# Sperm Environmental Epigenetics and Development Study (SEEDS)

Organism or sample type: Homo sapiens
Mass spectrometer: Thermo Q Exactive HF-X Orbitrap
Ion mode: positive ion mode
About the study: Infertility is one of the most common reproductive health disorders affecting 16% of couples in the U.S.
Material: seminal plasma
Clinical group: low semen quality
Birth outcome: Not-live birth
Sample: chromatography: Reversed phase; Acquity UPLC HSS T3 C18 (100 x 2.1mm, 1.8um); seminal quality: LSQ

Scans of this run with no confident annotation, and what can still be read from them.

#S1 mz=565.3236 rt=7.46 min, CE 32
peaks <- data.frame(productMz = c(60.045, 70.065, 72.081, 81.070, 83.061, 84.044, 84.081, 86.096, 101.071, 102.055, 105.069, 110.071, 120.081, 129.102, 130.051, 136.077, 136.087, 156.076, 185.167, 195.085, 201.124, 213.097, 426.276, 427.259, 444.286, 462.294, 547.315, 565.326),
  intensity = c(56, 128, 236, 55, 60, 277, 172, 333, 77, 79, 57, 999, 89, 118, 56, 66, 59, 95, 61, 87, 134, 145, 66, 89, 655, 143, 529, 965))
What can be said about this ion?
Mass differences fit H2O to 547.315. Candidate ion formulas, none certain: C28H45N4O8+, score 0.81. If right, neutral C28H44N4O8, [M+H]+. If C28H45N4O8+: peaks explained: 547.315 C28H43N4O7+, 444.286 C25H38N3O4+, 427.259 C25H35N2O4+, 426.276 C25H36N3O3+, 213.097 C7H17O7+, 201.124 C9H17N2O3+, 136.087 C7H10N3+, 136.077 C8H10NO+, 130.051 C5H8NO3+, 129.102 C6H13N2O+, 120.081 C8H10N+, 110.071 C5H8N3+, 102.055 C4H8NO2+, 101.071 C4H9N2O+, 86.096 C5H12N+, 84.081 C5H10N+, 84.044 C4H6NO+, 83.061 C4H7N2+, 81.070 C6H9+, 72.081 C4H10N+, 70.065 C4H8N+, 60.045 C2H6NO+. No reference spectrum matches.

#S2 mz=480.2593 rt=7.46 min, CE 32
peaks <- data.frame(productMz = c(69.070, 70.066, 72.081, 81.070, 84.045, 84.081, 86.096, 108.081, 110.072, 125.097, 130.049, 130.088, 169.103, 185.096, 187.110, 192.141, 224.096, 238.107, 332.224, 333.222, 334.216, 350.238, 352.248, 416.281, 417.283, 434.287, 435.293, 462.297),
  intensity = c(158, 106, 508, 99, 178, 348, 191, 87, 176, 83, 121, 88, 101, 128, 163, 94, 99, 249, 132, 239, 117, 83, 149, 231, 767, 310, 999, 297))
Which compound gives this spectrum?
Ion formula C25H38NO8+; adduct and structure open. A better scan would help confirm this. The spectrum may be mixed.

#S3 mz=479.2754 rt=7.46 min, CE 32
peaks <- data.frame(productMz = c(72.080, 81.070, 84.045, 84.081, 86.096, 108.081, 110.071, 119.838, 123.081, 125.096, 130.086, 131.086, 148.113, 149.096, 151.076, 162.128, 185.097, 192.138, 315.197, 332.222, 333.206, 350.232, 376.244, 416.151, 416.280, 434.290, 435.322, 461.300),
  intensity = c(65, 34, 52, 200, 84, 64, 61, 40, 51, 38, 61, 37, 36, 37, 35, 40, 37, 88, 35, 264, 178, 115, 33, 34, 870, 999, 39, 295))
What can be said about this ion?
Ion formula probably C25H39N2O7+. A better scan would help confirm this. The spectrum may be mixed.

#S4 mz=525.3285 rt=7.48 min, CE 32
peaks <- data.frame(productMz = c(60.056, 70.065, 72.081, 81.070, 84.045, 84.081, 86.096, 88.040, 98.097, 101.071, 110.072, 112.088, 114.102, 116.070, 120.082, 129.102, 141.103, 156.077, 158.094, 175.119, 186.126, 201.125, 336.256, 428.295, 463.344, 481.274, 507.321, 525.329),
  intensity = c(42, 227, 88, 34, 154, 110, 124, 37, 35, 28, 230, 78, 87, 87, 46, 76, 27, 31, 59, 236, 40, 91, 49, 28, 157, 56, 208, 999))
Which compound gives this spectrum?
Ion formula probably C26H45N4O7+.
Assigned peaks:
  525.329 precursor
  336.256 C23H32N2+•
  201.125 C9H17N2O3+
  175.119 C6H15N4O2+
  156.077 C6H10N3O2+
  141.103 C7H13N2O+
  129.102 C6H13N2O+
  116.070 C5H10NO2+
  114.102 C5H12N3+
  112.088 C5H10N3+
  110.072 C5H8N3+
  101.071 C4H9N2O+
  98.097 C6H12N+
  88.040 C3H6NO2+
  86.096 C5H12N+
  84.081 C5H10N+
  84.045 C4H6NO+
  81.070 C6H9+
  72.081 C4H10N+
  70.065 C4H8N+

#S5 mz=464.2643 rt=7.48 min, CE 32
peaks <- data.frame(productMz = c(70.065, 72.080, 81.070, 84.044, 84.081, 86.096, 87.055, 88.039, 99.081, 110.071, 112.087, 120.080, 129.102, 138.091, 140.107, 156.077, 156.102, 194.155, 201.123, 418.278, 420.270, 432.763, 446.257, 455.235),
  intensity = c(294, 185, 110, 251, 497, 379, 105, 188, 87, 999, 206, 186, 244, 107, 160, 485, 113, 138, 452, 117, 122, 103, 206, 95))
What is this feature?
Ion formula probably C25H38NO7+. This ion alone may not settle the call.

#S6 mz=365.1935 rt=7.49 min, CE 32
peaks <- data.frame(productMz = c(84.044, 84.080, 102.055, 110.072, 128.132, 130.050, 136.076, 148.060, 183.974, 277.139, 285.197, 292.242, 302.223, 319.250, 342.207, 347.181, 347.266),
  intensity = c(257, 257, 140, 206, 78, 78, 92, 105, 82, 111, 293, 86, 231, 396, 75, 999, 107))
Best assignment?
Small ions: 136.076 C8H10NO+, 130.050 C5H8NO3+, 110.072 C5H8N3+, 102.055 C4H8NO2+, 84.080 C5H10N+, 84.044 C4H6NO+. Possible markers: 110.072 (histidine immonium), 84.080 (lysine or pipecolate immonium), 84.044 (glutamate or glutamine fragment). No confident formula. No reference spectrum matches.

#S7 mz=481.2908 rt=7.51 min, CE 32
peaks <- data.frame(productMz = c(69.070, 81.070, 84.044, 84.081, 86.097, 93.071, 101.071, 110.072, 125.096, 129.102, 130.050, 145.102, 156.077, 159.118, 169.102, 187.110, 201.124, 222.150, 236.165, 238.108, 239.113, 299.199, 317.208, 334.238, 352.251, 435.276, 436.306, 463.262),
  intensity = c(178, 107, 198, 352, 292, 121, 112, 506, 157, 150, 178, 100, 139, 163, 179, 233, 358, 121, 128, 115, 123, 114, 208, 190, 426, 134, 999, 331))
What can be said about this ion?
Small ions: 169.102 C13H13+, 156.077 C6H10N3O2+, 145.102 C11H13+, 130.050 C5H8NO3+, 129.102 C6H13N2O+, 125.096 C8H13O+, 110.072 C5H8N3+, 101.071 C4H9N2O+, 86.097 C5H12N+, 84.081 C5H10N+, 84.044 C4H6NO+, 81.070 C6H9+, 69.070 C5H9+. Possible markers: 110.072 (histidine immonium), 86.097 (leucine or isoleucine immonium), 84.081 (lysine or pipecolate immonium). No confident formula. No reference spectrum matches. The spectrum may be mixed.

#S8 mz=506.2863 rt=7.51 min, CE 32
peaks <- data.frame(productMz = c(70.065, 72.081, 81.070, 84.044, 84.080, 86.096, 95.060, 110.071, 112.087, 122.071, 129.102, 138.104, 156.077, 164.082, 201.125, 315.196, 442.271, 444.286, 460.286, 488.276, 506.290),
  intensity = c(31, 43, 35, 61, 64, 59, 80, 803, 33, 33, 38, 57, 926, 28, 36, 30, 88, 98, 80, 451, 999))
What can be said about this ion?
Mass differences fit H2O to 488.276. Candidate ion formulas, none certain: C26H40N3O7+, score 0.84. If right, neutral C26H39N3O7, [M+H]+. If C26H40N3O7+: fragments: 488.276 C26H38N3O6+, 444.286 C25H38N3O4+, 442.271 C25H36N3O4+, 156.077 C6H10N3O2+, 129.102 C6H13N2O+, 110.071 C5H8N3+, 95.060 C5H7N2+, 86.096 C5H12N+, 84.080 C5H10N+, 84.044 C4H6NO+, 72.081 C4H10N+. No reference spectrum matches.
